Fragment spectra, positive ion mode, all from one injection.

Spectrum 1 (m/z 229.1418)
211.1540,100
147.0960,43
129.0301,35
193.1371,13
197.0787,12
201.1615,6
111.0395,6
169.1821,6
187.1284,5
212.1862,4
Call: Tentative composition C12H21O4+. This scan alone may not settle the call. Some main peaks are unassigned, so the spectrum may be mixed. Observed at 650 s.

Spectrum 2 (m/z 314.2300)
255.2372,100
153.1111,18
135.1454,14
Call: Tentative composition C17H32NO4+. This scan alone may not settle the call. Some main peaks are unassigned, so the spectrum may be mixed. Observed at 652 s.

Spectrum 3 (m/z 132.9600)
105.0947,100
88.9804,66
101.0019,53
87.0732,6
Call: Reads as inorganic or metal-containing ion. This scan alone may not settle the call. Observed at 664 s.

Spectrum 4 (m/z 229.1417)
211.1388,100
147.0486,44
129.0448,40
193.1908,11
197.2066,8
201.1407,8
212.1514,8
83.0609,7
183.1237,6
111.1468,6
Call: Ion formula C12H21O4+; adduct and structure open. This scan alone may not settle the call. Some main peaks are unassigned, so the spectrum may be mixed. Observed at 659 s.

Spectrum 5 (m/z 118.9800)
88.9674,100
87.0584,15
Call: Reads as inorganic or metal-containing ion. This scan alone may not settle the call. Observed at 649 s.

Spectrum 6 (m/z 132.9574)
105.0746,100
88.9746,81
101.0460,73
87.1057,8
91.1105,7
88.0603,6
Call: Reads as inorganic or metal-containing ion. This scan alone may not settle the call. Observed at 649 s.

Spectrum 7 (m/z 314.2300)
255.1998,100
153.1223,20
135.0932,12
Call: Tentative composition C17H32NO4+. This scan alone may not settle the call. Some main peaks are unassigned, so the spectrum may be mixed. Observed at 649 s.

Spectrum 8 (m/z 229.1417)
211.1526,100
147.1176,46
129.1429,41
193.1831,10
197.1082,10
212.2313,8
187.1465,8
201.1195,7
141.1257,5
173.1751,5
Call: Tentative composition C12H21O4+. This scan alone may not settle the call. Some main peaks are unassigned, so the spectrum may be mixed. Observed at 658 s.

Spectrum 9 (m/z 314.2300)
255.1958,100 = C15H27O3+ (loss of C2H5NO)
153.1243,20
135.1485,12
Call: Tentative composition C17H32NO4+. This scan alone may not settle the call. Observed at 654 s.

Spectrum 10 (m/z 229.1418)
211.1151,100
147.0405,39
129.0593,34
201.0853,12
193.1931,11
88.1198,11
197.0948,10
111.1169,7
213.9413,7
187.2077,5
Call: Tentative composition C12H21O4+. This scan alone may not settle the call. Some main peaks are unassigned, so the spectrum may be mixed. Observed at 654 s.

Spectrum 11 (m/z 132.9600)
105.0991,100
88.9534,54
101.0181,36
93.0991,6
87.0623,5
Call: Reads as inorganic or metal-containing ion. This scan alone may not settle the call. Observed at 661 s.

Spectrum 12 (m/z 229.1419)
211.1309,100 = C12H19O3+ (loss of H2O)
147.0875,47
129.1283,34 = C8H17O+ (loss of C4H4O3)
193.1477,11
197.2104,11
201.1483,9 = C11H21O3+ (loss of CO)
111.1065,9
169.1545,6
187.0668,6
183.0984,4
Call: C12H21O4+; most likely C12H20O4 as [M+H]+. No structure assigned. This scan alone may not settle the call. Observed at 652 s.

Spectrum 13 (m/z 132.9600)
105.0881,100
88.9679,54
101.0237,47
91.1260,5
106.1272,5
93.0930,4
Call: Reads as inorganic or metal-containing ion. This scan alone may not settle the call. Observed at 663 s.

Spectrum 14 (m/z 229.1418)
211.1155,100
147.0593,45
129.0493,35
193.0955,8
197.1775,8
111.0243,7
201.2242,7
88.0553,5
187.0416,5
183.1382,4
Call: Tentative composition C12H21O4+. This scan alone may not settle the call. Some main peaks are unassigned, so the spectrum may be mixed. Observed at 651 s.

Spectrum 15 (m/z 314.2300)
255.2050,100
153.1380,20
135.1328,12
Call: Tentative composition C17H32NO4+. This scan alone may not settle the call. Some main peaks are unassigned, so the spectrum may be mixed. Observed at 650 s.

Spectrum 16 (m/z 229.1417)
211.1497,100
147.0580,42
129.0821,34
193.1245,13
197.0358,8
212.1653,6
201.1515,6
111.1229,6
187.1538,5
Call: Tentative composition C12H21O4+. This scan alone may not settle the call. Some main peaks are unassigned, so the spectrum may be mixed. Observed at 661 s.

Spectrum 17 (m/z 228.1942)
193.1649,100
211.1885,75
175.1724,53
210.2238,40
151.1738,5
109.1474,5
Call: Ion formula C13H26NO2+; adduct and structure open. This scan alone may not settle the call. Some main peaks are unassigned, so the spectrum may be mixed. Observed at 664 s.

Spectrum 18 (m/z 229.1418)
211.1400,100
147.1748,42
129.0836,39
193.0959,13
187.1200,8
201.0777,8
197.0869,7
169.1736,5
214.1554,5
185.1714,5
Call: Ion formula C12H21O4+; adduct and structure open. This scan alone may not settle the call. Some main peaks are unassigned, so the spectrum may be mixed. Observed at 654 s.

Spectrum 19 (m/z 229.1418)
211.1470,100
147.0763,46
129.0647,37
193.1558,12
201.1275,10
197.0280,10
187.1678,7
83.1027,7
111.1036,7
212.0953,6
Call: Tentative composition C12H21O4+. This scan alone may not settle the call. Some main peaks are unassigned, so the spectrum may be mixed. Observed at 653 s.

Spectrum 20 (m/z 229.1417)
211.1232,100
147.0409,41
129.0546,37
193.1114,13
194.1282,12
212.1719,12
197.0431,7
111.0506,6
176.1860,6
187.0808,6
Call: Tentative composition C12H21O4+. This scan alone may not settle the call. Some main peaks are unassigned, so the spectrum may be mixed. Observed at 662 s.

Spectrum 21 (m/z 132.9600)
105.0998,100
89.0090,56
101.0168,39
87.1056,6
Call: Reads as inorganic or metal-containing ion. This scan alone may not settle the call. Observed at 659 s.

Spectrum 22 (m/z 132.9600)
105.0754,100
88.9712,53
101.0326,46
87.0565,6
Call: Reads as inorganic or metal-containing ion. This scan alone may not settle the call. Observed at 662 s.

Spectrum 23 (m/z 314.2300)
255.1937,100 = C15H27O3+ (loss of C2H5NO)
153.0895,21 = C9H13O2+ (loss of C8H19NO2)
135.1348,14
Call: Tentative composition C17H32NO4+. This scan alone may not settle the call. Observed at 651 s.

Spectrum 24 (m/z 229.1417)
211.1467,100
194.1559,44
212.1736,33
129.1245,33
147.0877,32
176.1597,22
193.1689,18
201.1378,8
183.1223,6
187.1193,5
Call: Tentative composition C12H21O4+. This scan alone may not settle the call. Some main peaks are unassigned, so the spectrum may be mixed. Observed at 663 s.

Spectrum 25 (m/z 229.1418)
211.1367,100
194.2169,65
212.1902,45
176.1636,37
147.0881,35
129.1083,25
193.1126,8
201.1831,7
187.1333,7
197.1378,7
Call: Tentative composition C12H21O4+. This scan alone may not settle the call. Some main peaks are unassigned, so the spectrum may be mixed. Observed at 663 s.

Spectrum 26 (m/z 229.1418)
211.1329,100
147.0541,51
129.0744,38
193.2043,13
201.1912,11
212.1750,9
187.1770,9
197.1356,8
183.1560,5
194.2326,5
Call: Tentative composition C12H21O4+. This scan alone may not settle the call. Some main peaks are unassigned, so the spectrum may be mixed. Observed at 656 s.

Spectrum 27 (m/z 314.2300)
255.1948,100 = C15H27O3+ (loss of C2H5NO)
153.1324,18
135.1270,12
Call: Tentative composition C17H32NO4+. This scan alone may not settle the call. Observed at 653 s.

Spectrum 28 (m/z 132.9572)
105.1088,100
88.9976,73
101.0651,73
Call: Reads as inorganic or metal-containing ion. This scan alone may not settle the call. Observed at 651 s.

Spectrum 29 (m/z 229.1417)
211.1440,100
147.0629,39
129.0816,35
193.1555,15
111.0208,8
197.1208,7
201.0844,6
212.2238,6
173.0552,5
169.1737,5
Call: Tentative composition C12H21O4+. This scan alone may not settle the call. Some main peaks are unassigned, so the spectrum may be mixed. Observed at 656 s.

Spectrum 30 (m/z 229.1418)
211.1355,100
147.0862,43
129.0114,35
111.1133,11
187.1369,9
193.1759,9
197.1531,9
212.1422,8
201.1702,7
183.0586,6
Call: Tentative composition C12H21O4+. This scan alone may not settle the call. Some main peaks are unassigned, so the spectrum may be mixed. Observed at 660 s.

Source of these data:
Sample origin: Homo sapiens
MS platform: LTQ Orbitrap Velos (Thermo Scientific)
Material: maternal plasma
Data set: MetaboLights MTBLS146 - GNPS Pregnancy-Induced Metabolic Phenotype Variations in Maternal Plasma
